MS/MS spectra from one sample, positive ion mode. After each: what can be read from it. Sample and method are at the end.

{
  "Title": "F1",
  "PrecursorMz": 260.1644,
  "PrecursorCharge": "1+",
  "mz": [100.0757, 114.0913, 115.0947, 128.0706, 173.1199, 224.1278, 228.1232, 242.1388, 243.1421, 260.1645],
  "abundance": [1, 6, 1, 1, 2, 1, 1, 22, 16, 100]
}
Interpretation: Tentative composition C16H22NO2+. RT = 34.1 min

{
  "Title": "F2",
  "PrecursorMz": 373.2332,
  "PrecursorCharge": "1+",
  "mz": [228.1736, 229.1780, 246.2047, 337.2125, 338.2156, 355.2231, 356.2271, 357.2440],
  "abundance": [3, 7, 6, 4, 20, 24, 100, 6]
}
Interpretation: Tentative composition C18H33N2O6+. RT = 34.1 min

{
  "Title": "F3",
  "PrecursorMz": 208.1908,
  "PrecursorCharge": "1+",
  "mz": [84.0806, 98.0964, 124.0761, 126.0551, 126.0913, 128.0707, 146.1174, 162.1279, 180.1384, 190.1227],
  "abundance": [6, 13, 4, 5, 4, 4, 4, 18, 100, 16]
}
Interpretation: Formula: undetermined. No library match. RT = 34.2 min

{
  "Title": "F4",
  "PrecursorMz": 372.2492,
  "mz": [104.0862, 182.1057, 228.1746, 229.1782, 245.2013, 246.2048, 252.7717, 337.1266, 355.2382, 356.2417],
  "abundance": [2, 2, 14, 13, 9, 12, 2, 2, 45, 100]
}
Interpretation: The ion is C18H34N3O5+. This scan alone may not settle the call. Much of the strong signal is not assigned to this ion. RT = 34.4 min

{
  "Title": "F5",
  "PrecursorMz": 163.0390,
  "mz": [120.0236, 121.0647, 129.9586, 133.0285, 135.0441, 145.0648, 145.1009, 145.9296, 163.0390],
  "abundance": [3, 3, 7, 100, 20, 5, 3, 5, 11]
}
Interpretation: Precursor loses CO to 135.0441, CH2O to 133.0285. Candidate ion formulas, none certain: C9H7O3+ 0.51. The first would be C9H6O3 as [M+H]+. If C9H7O3+: fragments: 135.0441 C8H7O2+, 133.0285 C8H5O2+. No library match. RT = 34.5 min

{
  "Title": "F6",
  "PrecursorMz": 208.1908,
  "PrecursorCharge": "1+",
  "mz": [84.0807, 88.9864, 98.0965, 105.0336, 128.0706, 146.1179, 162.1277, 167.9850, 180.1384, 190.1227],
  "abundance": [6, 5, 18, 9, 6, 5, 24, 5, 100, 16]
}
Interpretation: Formula: undetermined. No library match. RT = 34.8 min

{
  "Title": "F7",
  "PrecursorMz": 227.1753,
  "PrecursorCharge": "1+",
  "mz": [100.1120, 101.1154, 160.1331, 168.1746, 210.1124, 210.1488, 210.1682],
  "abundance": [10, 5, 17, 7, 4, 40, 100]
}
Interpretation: Precursor loses NH3 to 210.1488. Small ions: 168.1746 C11H22N+, 100.1120 C6H14N+. Formula: undetermined. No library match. RT = 35.2 min

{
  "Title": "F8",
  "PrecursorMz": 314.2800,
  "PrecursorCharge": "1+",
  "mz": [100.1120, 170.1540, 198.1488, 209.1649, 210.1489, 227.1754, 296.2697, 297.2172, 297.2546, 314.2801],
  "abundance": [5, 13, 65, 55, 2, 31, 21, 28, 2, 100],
  "ion": ["C6H14N+", "C10H20NO+", "C11H20NO2+", "", "", "C12H23N2O2+ loss of C5H13N", "C17H34N3O+ loss of H2O", "", "", "C17H36N3O2+ (precursor)"]
}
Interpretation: Likely formula C17H35N3O2 ([M+H]+, ion C17H36N3O2+). RT = 35.2 min.
Possible structures for C17H35N3O2 [M+H]+ (probability): CCCCCNC(=O)CCCCC(=O)NCCCCCCN (in silico) 0.19; none of these 0.81

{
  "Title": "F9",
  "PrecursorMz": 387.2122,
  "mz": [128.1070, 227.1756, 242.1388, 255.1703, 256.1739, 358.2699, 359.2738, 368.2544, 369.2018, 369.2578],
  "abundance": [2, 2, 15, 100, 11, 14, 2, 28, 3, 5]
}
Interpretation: Precursor loses C5H8O4 to 255.1703. Candidate ion formulas, none certain: C18H31N2O7+ 0.67. The first would be C18H30N2O7 as [M+H]+. If C18H31N2O7+: main product ions: 255.1703 C13H23N2O3+, 242.1388 C12H20NO4+. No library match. RT = 35.3 min

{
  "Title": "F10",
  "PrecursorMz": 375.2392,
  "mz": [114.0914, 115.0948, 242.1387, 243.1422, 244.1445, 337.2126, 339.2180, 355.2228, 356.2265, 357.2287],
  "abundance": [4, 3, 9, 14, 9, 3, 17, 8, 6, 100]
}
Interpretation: Precursor loses H2O to 357.2287, 2 H2O to 339.2180. Candidate ion formulas, none certain: C20H31N4O3+ 0.53. The first would be C20H30N4O3 as [M+H]+. If C20H31N4O3+: fragments: 357.2287 C20H29N4O2+, 339.2180 C20H27N4O+, 244.1445 C14H18N3O+, 114.0914 C6H12NO+. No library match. RT = 35.4 min

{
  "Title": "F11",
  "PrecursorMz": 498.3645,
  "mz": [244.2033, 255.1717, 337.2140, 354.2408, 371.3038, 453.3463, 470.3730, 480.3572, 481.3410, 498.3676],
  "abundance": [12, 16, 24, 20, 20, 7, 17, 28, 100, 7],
  "ion": ["", "C13H23N2O3+", "C18H29N2O4+", "", "", "C24H45N4O4+ loss of CH3NO", "C24H48N5O4+ loss of CO", "C25H46N5O4+ loss of H2O", "C25H45N4O5+ loss of NH3", "C25H48N5O5+ (precursor)"]
}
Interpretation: Tentative composition C25H48N5O5+. This ion alone may not settle the call. RT = 35.5 min

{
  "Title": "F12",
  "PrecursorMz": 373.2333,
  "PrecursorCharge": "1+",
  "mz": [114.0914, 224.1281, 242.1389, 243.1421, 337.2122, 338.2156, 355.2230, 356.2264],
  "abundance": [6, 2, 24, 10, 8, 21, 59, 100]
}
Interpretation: Tentative composition C18H33N2O6+. Much of the strong signal is not assigned to this ion. RT = 35.7 min

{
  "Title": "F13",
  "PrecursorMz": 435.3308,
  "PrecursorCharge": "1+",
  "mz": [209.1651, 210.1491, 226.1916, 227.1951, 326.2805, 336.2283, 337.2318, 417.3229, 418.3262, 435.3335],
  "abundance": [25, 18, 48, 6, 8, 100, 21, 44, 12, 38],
  "ion": ["C12H21N2O+", "C12H20NO2+", "C12H24N3O+", "", "C18H36N3O2+", "C18H30N3O3+ loss of C6H13N", "", "C24H41N4O2+ loss of H2O", "", "C24H43N4O3+ (precursor)"]
}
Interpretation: Tentative composition C24H43N4O3+. This ion alone may not settle the call. RT = 36.0 min

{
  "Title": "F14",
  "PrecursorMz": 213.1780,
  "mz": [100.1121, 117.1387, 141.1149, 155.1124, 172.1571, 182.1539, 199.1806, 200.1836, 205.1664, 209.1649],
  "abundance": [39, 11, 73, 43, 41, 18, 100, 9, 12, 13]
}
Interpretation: Formula: undetermined. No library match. RT = 36.2 min

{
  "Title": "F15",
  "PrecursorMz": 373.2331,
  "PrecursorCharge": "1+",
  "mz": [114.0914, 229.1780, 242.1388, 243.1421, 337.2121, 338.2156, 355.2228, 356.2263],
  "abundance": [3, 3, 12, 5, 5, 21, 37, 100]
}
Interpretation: Tentative composition C18H33N2O6+. Much of the strong signal is not assigned to this ion. RT = 36.3 min

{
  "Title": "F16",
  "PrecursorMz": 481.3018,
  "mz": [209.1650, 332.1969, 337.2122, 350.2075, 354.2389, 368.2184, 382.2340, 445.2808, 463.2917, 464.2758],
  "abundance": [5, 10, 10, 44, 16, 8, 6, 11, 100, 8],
  "ion": ["C12H21N2O+", "C18H26N3O3+", "C18H29N2O4+", "C18H28N3O4+", "C18H32N3O4+", "C18H30N3O5+", "C19H32N3O5+ loss of C5H9NO", "C24H37N4O4+ loss of 2 H2O", "C24H39N4O5+ loss of H2O", "C24H38N3O6+ loss of NH3"]
}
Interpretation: Likely formula C24H40N4O6 ([M+H]+, ion C24H41N4O6+). RT = 36.5 min

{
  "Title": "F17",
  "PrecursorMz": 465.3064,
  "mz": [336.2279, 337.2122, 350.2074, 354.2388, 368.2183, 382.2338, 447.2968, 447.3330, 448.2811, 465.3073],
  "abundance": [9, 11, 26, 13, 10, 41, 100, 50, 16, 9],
  "ion": ["C18H30N3O3+", "C18H29N2O4+", "C18H28N3O4+", "C18H32N3O4+", "C18H30N3O5+ loss of C6H11N", "C19H32N3O5+ loss of C5H9N", "C24H39N4O4+ loss of H2O", "", "C24H38N3O5+ loss of NH3", "C24H41N4O5+ (precursor)"]
}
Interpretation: Likely formula C24H40N4O5 ([M+H]+, ion C24H41N4O5+). RT = 36.6 min

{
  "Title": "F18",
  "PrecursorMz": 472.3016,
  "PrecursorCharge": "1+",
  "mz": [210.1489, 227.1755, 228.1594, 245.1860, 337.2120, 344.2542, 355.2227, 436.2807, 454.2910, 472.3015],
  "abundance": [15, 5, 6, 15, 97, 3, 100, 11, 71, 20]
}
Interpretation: Precursor loses H2O to 454.2910, 2 H2O to 436.2807. Candidate ion formulas, none certain: C23H42N3O7+ 0.57. The first would be C23H41N3O7 as [M+H]+. If C23H42N3O7+: main product ions: 454.2910 C23H40N3O6+, 436.2807 C23H38N3O5+, 355.2227 C18H31N2O5+, 337.2120 C18H29N2O4+, 245.1860 C12H25N2O3+, 228.1594 C12H22NO3+, 227.1755 C12H23N2O2+, 210.1489 C12H20NO2+. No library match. RT = 36.6 min

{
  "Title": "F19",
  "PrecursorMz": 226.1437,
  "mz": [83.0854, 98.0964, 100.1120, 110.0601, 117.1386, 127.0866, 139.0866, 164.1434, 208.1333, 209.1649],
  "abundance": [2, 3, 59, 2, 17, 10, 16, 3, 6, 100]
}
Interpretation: Likely formula C12H19NO3 ([M+H]+, ion C12H20NO3+). Much of the strong signal is not assigned to this ion. RT = 36.9 min

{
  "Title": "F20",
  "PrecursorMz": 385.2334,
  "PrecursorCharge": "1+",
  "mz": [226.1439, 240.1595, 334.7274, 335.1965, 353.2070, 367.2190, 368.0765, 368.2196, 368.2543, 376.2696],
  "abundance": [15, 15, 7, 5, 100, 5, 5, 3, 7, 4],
  "ion": ["C12H20NO3+", "C13H22NO3+", "", "C18H27N2O4+ loss of CH6O2", "C18H29N2O5+ loss of CH4O", "", "", "", "", ""]
}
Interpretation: Likely formula C19H32N2O6 ([M+H]+, ion C19H33N2O6+). RT = 37.0 min

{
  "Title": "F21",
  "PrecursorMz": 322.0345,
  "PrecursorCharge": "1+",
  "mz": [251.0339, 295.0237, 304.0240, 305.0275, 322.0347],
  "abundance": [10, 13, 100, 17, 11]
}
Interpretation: Precursor loses H2O to 304.0240, HCN to 295.0237. Candidate ion formulas, none certain: C9H12N3O8S+ 0.17. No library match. RT = 37.1 min

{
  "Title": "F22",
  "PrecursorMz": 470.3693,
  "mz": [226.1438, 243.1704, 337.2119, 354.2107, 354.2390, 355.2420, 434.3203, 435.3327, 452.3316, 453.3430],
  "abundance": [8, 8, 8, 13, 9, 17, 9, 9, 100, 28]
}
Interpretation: Tentative composition C24H48N5O4+. This ion alone may not settle the call. RT = 37.1 min

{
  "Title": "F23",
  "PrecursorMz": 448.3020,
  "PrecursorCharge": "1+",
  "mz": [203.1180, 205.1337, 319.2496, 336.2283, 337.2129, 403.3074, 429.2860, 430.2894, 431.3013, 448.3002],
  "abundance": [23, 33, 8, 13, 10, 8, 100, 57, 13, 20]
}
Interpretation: Candidate ion formulas, none certain: C21H42N3O7+ 0.18. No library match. RT = 37.1 min

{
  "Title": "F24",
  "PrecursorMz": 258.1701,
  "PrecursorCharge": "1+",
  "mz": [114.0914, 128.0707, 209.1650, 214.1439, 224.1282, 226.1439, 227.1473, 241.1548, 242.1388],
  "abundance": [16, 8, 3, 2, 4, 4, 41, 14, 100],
  "ion": ["C6H12NO+", "C6H10NO2+", "", "", "", "", "", "", "C12H20NO4+ loss of CH4"]
}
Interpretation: Tentative composition C13H24NO4+. The call may need more than this one scan. RT = 37.1 min

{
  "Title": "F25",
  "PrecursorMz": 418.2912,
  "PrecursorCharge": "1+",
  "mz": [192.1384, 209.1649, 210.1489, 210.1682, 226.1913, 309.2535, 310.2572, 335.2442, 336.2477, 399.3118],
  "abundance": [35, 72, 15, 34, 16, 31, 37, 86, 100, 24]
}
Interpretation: Candidate ion formulas, none certain: C20H40N3O6+ 0.11. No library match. RT = 37.1 min

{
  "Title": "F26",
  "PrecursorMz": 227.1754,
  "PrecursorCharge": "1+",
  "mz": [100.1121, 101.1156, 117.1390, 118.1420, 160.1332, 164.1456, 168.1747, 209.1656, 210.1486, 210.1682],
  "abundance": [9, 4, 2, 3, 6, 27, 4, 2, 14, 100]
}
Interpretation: Tentative composition C12H23N2O2+. The call may need more than this one scan. Much of the strong signal is not assigned to this ion. RT = 37.3 min

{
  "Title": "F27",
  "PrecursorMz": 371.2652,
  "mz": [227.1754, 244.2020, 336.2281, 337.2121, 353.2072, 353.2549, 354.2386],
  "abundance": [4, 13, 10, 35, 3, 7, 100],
  "ion": ["C12H23N2O2+", "C12H26N3O2+", "C18H30N3O3+ loss of H2O + NH3", "", "", "C18H33N4O3+ loss of H2O", "C18H32N3O4+ loss of NH3"]
}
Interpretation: Tentatively N'-[6-[(6-amino-6-oxohexanoyl)amino]hexyl]hexanediamide, NC(=O)CCCCC(=O)NCCCCCCNC(=O)CCCCC(N)=O or a related isomer (C18H34N4O4, [M+H]+). RT = 37.7 min.
Possible structures for C18H34N4O4 [M+H]+ (probability): N'-[6-[(6-amino-6-oxohexanoyl)amino]hexyl]hexanediamide, NC(=O)CCCCC(=O)NCCCCCCNC(=O)CCCCC(N)=O 0.23; none of these 0.77

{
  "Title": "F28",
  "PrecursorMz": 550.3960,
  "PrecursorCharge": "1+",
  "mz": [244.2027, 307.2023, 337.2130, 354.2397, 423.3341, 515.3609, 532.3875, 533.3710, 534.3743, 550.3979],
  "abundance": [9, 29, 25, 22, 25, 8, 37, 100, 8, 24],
  "ion": ["C12H26N3O2+", "C17H27N2O3+", "C18H29N2O4+", "C18H32N3O4+", "", "C29H47N4O4+ loss of H2O + NH3", "C29H50N5O4+ loss of H2O", "C29H49N4O5+ loss of NH3", "", "C29H52N5O5+ (precursor)"]
}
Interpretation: Likely formula C29H51N5O5 ([M+H]+, ion C29H52N5O5+). RT = 37.7 min

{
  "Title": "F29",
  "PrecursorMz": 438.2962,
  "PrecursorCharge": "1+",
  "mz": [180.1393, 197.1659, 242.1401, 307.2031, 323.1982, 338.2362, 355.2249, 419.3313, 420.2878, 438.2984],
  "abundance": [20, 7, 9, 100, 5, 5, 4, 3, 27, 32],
  "ion": ["C11H18NO+", "C11H21N2O+", "C12H20NO4+", "C17H27N2O3+", "C17H27N2O4+", "", "", "", "C23H38N3O4+ loss of H2O", "C23H40N3O5+ (precursor)"]
}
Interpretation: Tentative composition C23H40N3O5+. RT = 37.8 min

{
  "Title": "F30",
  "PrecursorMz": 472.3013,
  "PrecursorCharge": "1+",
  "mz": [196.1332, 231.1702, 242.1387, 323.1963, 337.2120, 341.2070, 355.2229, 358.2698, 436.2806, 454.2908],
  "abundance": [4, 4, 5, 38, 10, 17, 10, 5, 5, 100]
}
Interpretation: Precursor loses H2O to 454.2908. Candidate ion formulas, none certain: C23H42N3O7+ 0.62. The first would be C23H41N3O7 as [M+H]+. If C23H42N3O7+: fragments: 454.2908 C23H40N3O6+, 436.2806 C23H38N3O5+, 358.2698 C18H36N3O4+, 355.2229 C18H31N2O5+, 341.2070 C17H29N2O5+, 337.2120 C18H29N2O4+, 323.1963 C17H27N2O4+, 242.1387 C12H20NO4+. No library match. RT = 38.0 min

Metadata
Source given for the study: environmental samples
MS platform: LTQ Orbitrap Velos Pro
Preparation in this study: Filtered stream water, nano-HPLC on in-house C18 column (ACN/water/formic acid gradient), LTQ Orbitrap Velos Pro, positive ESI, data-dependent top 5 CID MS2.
Sample metadata: material: stream water; treatment: DBNPA biocide; setting: East Elk stream; health: hydraulic fracturing unimpacted; microcosm type: abiotic; time: day 0
Title: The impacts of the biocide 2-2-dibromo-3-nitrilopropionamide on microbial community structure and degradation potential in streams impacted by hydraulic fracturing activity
Tags: DBNPA, small molecule, bromine, stream water, fracking, metabolite
MassIVE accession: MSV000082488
